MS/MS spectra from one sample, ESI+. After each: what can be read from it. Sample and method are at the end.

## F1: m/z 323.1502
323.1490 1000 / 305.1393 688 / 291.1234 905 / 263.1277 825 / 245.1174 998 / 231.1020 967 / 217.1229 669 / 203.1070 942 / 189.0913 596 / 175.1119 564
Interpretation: C17H23O6+; most likely C17H22O6 as [M+H]+. No structure assigned. Confidence 0.86. Retention 4.4 min.
Annotated peaks: 323.1490 = precursor; 305.1393 = C17H21O5+ loss of H2O; 291.1234 = C16H19O5+ loss of CH4O; 263.1277 = C15H19O4+ loss of C2H4O2; 245.1174 = C15H17O3+ loss of C2H6O3; 231.1020 = C14H15O3+ loss of C3H8O3; 217.1229 = C14H17O2+; 203.1070 = C13H15O2+; 189.0913 = C12H13O2+; 175.1119 = C12H15O+

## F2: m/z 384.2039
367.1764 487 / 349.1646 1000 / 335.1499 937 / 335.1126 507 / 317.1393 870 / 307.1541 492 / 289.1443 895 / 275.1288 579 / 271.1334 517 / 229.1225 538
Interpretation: Likely metal adduct ion. Confidence 0.76. Retention 4.5 min.

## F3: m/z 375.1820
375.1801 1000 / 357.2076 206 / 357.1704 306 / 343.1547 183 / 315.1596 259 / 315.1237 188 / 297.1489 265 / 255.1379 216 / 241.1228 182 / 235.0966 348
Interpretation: C21H27O6+; most likely C21H26O6 as [M+H]+. No structure assigned. Class: Prenol lipids. Confidence 0.78. Retention 4.5 min.
Annotated peaks: 375.1801 = precursor; 357.1704 = C21H25O5+ loss of H2O; 343.1547 = C20H23O5+ loss of CH4O; 315.1596 = C19H23O4+ loss of C2H4O2; 315.1237 = C18H19O5+ loss of C3H8O; 297.1489 = C19H21O3+ loss of C2H6O3; 255.1379 = C17H19O2+; 241.1228 = C16H17O2+; 235.0966 = C13H15O4+
Structure candidates for C21H26O6 [M+H]+, most likely first: COC1=C(C)C2=CC(=O)OC3CC4C(C)CC(O)C(=O)C4(C)C(C1=O)C23C: 10%; none of these: 90%

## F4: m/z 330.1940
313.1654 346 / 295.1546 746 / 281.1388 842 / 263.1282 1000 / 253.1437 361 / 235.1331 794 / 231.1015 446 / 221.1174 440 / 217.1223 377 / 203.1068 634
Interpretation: No confident formula. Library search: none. Retention 4.5 min.

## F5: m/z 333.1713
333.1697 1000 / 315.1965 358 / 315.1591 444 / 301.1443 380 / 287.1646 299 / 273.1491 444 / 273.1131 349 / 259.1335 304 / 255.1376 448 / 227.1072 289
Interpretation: Composition C19H25O5+; not identified further. Confidence 1.00. Retention 4.5 min.
Annotated peaks: 333.1697 = precursor; 315.1591 = C19H23O4+ loss of H2O; 301.1443 = C18H21O4+ loss of CH4O; 287.1646 = C18H23O3+ loss of CH2O2; 273.1491 = C17H21O3+ loss of C2H4O2; 273.1131 = C16H17O4+ loss of C3H8O; 259.1335 = C16H19O3+ loss of C3H6O2; 227.1072 = C15H15O2+

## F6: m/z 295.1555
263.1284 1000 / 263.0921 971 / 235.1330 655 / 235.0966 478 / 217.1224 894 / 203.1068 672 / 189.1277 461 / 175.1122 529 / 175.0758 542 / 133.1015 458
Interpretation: C16H23O5+; most likely C16H22O5 as [M+H]+. No structure assigned. Confidence 0.87. Retention 4.6 min.
Annotated peaks: 263.1284 = C15H19O4+ loss of CH4O; 235.1330 = C14H19O3+ loss of C2H4O2; 235.0966 = C13H15O4+ loss of C3H8O; 217.1224 = C14H17O2+ loss of C2H6O3; 203.1068 = C13H15O2+ loss of C3H8O3; 189.1277 = C13H17O+; 175.1122 = C12H15O+; 175.0758 = C11H11O2+; 133.1015 = C10H13+

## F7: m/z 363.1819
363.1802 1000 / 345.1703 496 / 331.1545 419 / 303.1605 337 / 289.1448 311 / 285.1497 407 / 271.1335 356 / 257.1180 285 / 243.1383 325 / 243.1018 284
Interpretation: C20H27O6+; most likely C20H26O6 as [M+H]+. No structure assigned. Confidence 0.89. Retention 4.6 min.
Annotated peaks: 363.1802 = precursor; 345.1703 = C20H25O5+ loss of H2O; 331.1545 = C19H23O5+ loss of CH4O; 303.1605 = C18H23O4+ loss of C2H4O2; 289.1448 = C17H21O4+ loss of C3H6O2; 285.1497 = C18H21O3+ loss of C2H6O3; 271.1335 = C17H19O3+ loss of C3H8O3; 257.1180 = C16H17O3+; 243.1383 = C16H19O2+; 243.1018 = C15H15O3+

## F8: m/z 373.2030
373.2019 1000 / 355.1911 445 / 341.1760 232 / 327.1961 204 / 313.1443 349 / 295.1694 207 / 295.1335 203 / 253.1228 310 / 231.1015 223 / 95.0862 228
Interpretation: Best ion formula, uncertain: C22H29O5+. This scan alone may not settle the call. Confidence 0.58. Retention 4.7 min.
Annotated peaks: 373.2019 = precursor; 355.1911 = C22H27O4+ loss of H2O; 341.1760 = C21H25O4+ loss of CH4O; 327.1961 = C21H27O3+ loss of CH2O2; 313.1443 = C19H21O4+ loss of C3H8O; 295.1694 = C20H23O2+ loss of C2H6O3; 295.1335 = C19H19O3+ loss of C3H10O2; 253.1228 = C17H17O2+; 231.1015 = C14H15O3+; 95.0862 = C7H11+
Structure candidates, most likely first: Neoquassin, COC1=CC(C)C2CC3OC(O)CC4C(C)=C(OC)C(=O)C(C2(C)C1=O)C34C as [M+H-H2O]+: 7%; COC1=CC(C)C2CC3OC=CC4=C(C)C(OC)C(=O)C(C43C)C2(C)C1=O as [M+H]+: 7%; meprednisone, CC1CC2C3CCC4=CC(=O)C=CC4(C)C3C(=O)CC2(C)C1(O)C(=O)CO as [M+H]+: 4%; none of these: 82%

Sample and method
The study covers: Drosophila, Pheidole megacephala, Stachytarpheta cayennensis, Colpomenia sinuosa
Instrument: Q Exactive
Preparation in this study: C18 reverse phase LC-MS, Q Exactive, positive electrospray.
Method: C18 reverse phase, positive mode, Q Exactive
Extract: methanol (100%)
Material: seawater dissolved organic matter
Latitude and longitude as deposited: 21.63 N, 158.04 W
Dataset: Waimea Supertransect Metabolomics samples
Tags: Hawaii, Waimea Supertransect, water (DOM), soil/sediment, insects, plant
